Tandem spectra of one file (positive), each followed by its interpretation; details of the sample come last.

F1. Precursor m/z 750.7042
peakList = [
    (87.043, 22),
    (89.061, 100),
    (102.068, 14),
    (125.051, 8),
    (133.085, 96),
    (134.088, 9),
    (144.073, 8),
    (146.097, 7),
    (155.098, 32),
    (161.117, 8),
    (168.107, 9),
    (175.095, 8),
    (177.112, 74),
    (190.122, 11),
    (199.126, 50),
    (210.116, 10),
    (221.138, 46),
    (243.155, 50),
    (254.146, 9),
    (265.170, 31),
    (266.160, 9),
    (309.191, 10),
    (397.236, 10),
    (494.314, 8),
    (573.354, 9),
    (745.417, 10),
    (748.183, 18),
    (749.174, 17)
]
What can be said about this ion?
Fragments with one fitting formula: 146.097 C10H12N+, 89.061 C4H9O2+, 87.043 C4H7O2+. RT 4.1 min.

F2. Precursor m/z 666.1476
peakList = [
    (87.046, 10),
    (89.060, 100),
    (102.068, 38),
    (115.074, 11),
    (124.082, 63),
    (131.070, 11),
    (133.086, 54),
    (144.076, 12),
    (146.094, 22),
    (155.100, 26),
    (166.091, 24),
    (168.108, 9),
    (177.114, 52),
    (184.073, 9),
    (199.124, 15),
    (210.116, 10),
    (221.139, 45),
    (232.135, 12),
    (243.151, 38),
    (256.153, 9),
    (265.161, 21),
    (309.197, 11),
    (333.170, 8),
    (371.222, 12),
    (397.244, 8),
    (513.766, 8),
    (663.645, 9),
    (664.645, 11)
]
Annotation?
Fragments with one fitting formula: 144.076 C5H10N3O2+, 89.060 C4H9O2+. RT 4.1 min.

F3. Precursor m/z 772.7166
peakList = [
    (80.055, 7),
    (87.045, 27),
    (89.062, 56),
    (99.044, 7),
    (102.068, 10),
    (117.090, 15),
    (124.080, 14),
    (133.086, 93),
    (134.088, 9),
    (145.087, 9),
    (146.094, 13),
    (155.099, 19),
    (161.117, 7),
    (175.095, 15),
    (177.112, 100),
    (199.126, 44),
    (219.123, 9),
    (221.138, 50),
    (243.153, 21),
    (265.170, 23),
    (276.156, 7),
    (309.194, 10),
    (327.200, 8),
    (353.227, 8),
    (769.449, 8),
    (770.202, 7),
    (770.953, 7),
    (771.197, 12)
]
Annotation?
Fragments with one fitting formula: 145.087 C7H13O3+, 99.044 C5H7O2+, 87.045 C4H7O2+. RT 4.1 min.

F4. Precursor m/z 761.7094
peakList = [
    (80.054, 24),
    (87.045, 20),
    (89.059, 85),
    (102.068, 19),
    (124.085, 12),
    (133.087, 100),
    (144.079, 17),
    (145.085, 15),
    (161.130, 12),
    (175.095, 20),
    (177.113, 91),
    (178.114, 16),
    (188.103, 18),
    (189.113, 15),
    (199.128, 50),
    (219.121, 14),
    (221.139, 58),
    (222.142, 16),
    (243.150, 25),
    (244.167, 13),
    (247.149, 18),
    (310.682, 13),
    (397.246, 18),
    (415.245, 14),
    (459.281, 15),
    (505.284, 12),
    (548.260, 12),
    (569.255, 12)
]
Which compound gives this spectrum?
Fragments with one fitting formula: 87.045 C4H7O2+. RT 4.1 min.

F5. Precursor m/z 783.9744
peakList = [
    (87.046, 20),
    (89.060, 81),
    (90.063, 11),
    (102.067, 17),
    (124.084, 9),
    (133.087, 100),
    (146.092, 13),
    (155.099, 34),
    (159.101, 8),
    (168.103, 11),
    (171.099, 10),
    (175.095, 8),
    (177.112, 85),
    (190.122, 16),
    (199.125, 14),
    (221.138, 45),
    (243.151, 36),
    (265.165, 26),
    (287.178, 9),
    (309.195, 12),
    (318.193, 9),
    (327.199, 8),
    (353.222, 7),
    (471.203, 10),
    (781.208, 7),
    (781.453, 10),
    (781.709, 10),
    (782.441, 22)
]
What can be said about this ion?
Fragments with one fitting formula: 89.060 C4H9O2+. RT 4.1 min.

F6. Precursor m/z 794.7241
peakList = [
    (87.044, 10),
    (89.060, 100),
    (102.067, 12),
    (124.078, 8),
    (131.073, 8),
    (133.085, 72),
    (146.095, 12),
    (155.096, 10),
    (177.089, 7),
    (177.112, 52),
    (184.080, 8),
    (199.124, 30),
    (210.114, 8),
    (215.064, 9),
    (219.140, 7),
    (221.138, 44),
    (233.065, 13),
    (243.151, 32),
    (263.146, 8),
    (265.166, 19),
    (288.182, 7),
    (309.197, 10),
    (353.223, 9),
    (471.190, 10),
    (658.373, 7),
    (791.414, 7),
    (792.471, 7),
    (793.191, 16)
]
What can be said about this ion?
Fragments with one fitting formula: 89.060 C4H9O2+, 87.044 C4H7O2+. RT 4.1 min.

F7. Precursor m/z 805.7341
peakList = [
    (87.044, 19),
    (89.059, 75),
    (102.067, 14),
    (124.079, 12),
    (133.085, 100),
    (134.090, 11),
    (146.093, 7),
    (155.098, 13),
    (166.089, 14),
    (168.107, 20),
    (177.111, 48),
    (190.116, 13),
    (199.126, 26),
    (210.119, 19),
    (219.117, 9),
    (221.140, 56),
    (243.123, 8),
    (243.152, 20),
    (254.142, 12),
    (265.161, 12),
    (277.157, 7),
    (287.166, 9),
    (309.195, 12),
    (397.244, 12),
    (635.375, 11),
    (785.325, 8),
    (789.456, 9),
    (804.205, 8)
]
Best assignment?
Fragments with one fitting formula: 89.059 C4H9O2+, 87.044 C4H7O2+. RT 4.1 min.

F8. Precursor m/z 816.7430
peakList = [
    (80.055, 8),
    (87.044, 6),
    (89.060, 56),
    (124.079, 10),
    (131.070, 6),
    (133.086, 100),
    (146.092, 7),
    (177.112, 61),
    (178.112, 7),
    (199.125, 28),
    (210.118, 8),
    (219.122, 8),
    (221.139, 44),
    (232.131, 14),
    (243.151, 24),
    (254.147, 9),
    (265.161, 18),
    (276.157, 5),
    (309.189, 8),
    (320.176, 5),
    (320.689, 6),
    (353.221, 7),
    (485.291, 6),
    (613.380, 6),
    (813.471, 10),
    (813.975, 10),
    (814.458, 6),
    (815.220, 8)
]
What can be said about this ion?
Fragments with one fitting formula: 146.092 C5H12N3O2+, 89.060 C4H9O2+, 87.044 C4H7O2+. RT 4.1 min.

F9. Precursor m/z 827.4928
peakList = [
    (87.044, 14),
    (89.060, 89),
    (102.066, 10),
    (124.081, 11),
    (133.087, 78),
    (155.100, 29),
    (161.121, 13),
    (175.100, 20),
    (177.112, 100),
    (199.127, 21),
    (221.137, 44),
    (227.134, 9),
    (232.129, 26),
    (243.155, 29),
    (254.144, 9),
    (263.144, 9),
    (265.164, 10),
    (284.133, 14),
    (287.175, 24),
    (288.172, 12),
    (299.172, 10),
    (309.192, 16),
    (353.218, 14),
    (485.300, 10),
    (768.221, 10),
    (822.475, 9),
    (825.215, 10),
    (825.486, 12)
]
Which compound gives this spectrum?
Fragments with one fitting formula: 89.060 C4H9O2+, 87.044 C4H7O2+. RT 4.1 min.

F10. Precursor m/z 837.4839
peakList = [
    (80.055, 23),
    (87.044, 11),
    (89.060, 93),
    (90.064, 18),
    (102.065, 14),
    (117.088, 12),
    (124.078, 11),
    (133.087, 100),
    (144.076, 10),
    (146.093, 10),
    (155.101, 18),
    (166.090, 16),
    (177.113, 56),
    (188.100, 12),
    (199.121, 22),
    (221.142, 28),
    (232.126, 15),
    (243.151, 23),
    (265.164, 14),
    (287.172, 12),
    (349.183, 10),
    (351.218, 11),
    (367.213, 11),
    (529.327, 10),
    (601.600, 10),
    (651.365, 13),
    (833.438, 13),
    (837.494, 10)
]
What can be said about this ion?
Fragments with one fitting formula: 144.076 C5H10N3O2+, 89.060 C4H9O2+, 87.044 C4H7O2+. RT 4.1 min.

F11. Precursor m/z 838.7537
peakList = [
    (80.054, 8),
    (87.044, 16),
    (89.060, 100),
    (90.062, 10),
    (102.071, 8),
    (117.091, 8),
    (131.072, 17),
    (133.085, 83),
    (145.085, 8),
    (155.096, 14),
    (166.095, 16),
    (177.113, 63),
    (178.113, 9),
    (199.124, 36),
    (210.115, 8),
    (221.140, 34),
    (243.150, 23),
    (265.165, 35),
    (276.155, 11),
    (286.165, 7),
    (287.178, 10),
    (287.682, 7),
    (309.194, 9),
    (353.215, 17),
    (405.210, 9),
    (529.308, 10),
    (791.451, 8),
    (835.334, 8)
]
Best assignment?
Fragments with one fitting formula: 89.060 C4H9O2+, 87.044 C4H7O2+. RT 4.1 min.

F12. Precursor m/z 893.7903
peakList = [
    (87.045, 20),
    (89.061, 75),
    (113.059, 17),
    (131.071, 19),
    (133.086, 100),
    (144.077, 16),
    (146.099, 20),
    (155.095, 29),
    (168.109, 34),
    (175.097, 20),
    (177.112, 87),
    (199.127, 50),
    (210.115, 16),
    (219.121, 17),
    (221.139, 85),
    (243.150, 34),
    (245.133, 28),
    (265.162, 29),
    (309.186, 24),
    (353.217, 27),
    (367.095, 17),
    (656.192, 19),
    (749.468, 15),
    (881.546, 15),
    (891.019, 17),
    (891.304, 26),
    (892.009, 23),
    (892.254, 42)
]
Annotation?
Fragments with one fitting formula: 131.071 C6H11O3+. RT 4.2 min.

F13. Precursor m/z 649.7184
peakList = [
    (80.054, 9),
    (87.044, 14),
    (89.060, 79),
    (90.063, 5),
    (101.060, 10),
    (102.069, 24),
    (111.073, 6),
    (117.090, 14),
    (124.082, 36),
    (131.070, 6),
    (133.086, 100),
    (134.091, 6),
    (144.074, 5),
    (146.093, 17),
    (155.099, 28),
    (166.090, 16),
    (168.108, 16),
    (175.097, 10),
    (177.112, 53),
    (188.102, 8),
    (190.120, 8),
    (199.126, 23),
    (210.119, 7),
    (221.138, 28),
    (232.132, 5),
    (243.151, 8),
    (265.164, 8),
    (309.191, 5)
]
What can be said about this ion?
Fragments with one fitting formula: 89.060 C4H9O2+, 87.044 C4H7O2+. RT 4.2 min.

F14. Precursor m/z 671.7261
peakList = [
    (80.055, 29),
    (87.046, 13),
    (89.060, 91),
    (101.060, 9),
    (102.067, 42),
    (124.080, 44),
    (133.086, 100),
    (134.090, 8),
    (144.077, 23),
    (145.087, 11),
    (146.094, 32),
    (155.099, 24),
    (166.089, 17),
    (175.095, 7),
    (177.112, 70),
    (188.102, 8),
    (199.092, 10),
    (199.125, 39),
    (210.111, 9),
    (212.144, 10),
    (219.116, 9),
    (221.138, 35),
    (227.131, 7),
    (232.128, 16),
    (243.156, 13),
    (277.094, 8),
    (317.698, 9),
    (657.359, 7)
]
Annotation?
Fragments with one fitting formula: 89.060 C4H9O2+. RT 4.3 min.

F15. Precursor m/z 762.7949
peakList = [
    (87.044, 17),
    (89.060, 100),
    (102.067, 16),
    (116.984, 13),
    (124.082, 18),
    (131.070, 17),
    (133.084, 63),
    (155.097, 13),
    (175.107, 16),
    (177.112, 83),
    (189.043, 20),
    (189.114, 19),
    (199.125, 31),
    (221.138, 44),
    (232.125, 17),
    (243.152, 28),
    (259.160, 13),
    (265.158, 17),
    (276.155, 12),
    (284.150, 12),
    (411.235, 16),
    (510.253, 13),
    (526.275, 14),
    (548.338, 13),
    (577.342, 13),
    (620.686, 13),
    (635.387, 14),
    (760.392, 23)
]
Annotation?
Fragments with one fitting formula: 89.060 C4H9O2+, 87.044 C4H7O2+. RT 4.3 min.

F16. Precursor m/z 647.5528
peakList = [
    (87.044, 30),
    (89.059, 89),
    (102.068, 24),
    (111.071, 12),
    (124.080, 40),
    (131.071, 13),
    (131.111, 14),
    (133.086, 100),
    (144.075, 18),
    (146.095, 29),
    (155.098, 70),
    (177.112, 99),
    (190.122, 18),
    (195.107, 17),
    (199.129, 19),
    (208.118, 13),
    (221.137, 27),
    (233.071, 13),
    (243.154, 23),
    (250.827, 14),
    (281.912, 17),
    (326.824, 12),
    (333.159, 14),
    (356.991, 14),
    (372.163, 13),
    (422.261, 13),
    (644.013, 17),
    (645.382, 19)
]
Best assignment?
Fragments with one fitting formula: 131.071 C6H11O3+, 89.059 C4H9O2+, 87.044 C4H7O2+. RT 4.3 min.

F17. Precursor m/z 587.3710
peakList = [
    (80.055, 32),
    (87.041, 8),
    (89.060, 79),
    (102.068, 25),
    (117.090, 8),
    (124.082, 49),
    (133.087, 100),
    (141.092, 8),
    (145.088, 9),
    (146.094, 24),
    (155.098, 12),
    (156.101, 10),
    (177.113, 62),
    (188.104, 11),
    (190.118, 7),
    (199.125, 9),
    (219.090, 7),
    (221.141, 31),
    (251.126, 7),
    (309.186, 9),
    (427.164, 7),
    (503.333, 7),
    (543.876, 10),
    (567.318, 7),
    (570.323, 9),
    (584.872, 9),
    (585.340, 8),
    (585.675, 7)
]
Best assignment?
Fragments with one fitting formula: 141.092 C8H13O2+, 89.060 C4H9O2+. RT 4.3 min.

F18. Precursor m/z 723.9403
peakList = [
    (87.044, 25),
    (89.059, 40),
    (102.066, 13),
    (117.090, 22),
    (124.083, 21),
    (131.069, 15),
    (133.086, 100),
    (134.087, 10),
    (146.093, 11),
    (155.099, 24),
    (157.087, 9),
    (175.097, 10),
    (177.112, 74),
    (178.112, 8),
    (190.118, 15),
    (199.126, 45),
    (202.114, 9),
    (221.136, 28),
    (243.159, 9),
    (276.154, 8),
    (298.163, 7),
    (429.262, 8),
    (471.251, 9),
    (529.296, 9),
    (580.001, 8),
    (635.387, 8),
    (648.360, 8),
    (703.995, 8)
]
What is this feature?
Fragments with one fitting formula: 89.059 C4H9O2+, 87.044 C4H7O2+. RT 4.3 min.

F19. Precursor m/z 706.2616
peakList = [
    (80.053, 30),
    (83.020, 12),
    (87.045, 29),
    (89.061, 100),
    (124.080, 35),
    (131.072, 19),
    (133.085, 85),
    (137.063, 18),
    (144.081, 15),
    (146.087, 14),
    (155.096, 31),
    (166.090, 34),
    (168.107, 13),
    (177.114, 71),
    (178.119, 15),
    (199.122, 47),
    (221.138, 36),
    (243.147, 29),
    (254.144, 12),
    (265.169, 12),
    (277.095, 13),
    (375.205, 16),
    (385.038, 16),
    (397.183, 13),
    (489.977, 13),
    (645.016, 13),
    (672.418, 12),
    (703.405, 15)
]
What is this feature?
Fragments with one fitting formula: 144.081 C10H10N+, 89.061 C4H9O2+, 87.045 C4H7O2+. RT 4.3 min.
